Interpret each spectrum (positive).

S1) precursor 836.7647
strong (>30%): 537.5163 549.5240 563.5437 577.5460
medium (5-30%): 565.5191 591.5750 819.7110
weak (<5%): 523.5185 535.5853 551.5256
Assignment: Ion formula probably C52H102NO6+. This scan alone may not settle the call. RT = 70.8 min

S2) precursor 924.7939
strong (>30%): 577.6117 907.8116
medium (5-30%): 313.2773 603.6300 605.6578 [C42H85O+] 623.5822 625.5992 651.6243 [C42H83O4+]
weak (<5%): 285.2295 295.2603 339.3339 551.6063 579.6273 627.7001 653.5931 889.8876
Assignment: Ion formula probably C59H106NO6+. Confidence 0.76. RT = 70.8 min

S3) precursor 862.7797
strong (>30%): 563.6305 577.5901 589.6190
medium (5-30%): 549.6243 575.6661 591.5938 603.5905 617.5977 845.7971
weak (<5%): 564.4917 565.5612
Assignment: Ion formula probably C54H104NO6+. RT = 70.8 min

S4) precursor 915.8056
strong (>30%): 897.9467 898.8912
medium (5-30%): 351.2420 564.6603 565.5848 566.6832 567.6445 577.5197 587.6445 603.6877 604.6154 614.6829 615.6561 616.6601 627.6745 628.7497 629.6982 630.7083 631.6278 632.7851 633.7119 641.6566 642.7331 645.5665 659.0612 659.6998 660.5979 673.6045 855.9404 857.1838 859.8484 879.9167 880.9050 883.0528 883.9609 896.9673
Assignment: Ion formula probably C57H107N2O6+. This ion alone may not settle the call. RT = 70.7 min

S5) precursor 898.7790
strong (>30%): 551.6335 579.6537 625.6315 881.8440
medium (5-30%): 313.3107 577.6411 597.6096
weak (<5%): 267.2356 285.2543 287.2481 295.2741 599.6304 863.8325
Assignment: Ion formula C57H104NO6+; adduct and structure open. This scan alone may not settle the call. RT = 70.8 min

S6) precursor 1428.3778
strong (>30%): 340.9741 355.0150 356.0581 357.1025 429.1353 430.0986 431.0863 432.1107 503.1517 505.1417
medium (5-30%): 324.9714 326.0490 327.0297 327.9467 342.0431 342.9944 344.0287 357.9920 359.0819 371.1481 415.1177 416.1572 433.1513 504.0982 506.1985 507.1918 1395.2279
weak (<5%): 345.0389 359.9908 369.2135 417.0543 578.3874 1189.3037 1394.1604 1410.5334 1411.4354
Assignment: Likely siloxane background ion. This scan alone may not settle the call. Confidence 0.93. RT = 70.9 min

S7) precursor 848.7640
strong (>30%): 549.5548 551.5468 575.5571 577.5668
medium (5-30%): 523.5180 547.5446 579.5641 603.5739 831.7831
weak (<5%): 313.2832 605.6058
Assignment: Ion formula probably C53H102NO6+. This scan alone may not settle the call. RT = 70.9 min

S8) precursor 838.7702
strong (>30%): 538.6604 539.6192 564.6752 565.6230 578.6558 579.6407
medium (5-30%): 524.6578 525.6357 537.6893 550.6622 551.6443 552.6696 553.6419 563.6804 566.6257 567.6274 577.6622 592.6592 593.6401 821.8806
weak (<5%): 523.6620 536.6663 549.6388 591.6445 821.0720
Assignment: Ion formula probably C52H102NO6+. The selected precursor is its M+2 isotope peak. RT = 70.9 min

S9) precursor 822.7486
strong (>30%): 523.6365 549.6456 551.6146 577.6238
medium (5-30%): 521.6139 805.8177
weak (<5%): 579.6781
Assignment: Ion formula C51H100NO6+; adduct and structure open. This scan alone may not settle the call. RT = 70.7 min

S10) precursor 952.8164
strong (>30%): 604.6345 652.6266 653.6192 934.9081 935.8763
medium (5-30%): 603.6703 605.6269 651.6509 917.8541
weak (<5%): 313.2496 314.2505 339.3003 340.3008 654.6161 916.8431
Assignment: Ion formula probably C61H108NO6+. The selected precursor is its M+2 isotope peak. RT = 70.6 min

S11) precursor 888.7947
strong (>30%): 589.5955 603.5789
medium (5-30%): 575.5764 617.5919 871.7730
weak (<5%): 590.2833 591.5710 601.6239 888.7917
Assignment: Ion formula probably C56H106NO6+. This scan alone may not settle the call. RT = 71.0 min

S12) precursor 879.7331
strong (>30%): 597.5776 [C38H77O4+] 623.5718 625.5814
medium (5-30%): 575.5820 577.6129 598.5615 599.5552
weak (<5%): 578.6096 579.5923 601.6365 603.6133 605.6028 624.5478 626.5838 819.7095 820.7068 861.8589
Assignment: Likely formula C55H100O6 ([M+Na]+, ion C55H100NaO6+). Likely class: Glycerolipids. This scan alone may not settle the call. Confidence 0.91. RT = 70.7 min

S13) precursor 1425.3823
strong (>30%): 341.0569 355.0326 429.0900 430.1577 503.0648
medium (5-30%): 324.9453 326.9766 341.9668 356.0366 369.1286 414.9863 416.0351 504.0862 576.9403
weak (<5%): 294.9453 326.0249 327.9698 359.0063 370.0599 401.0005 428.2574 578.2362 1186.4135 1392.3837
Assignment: Likely siloxane background ion. This scan alone may not settle the call. Confidence 0.93. RT = 70.9 min

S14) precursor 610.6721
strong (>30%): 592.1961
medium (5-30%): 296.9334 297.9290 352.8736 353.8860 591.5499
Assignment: Likely inorganic or metal-containing ion. Confidence 0.65. RT = 70.9 min

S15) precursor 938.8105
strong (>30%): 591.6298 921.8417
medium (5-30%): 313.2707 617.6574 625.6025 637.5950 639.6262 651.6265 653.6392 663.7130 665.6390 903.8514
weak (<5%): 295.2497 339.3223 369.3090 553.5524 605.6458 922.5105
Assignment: Ion formula probably C60H108NO6+. RT = 71.0 min

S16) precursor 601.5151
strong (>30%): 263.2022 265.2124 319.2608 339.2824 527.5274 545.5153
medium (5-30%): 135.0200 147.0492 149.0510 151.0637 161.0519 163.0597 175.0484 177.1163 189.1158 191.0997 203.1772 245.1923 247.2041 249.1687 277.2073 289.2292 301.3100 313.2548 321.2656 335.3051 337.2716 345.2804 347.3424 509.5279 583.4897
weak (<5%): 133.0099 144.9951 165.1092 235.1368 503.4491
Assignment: Ion formula probably C39H69O4+. RT = 70.8 min

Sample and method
Sample origin: Homo sapiens
Mass spectrometer: LTQ Orbitrap Velos
Method: lipidomics, positive mode
Material: Calu-3 2B4 cells
Time: 0 hours
Treatment: MERS-CoV delta35 mutant infection
Project: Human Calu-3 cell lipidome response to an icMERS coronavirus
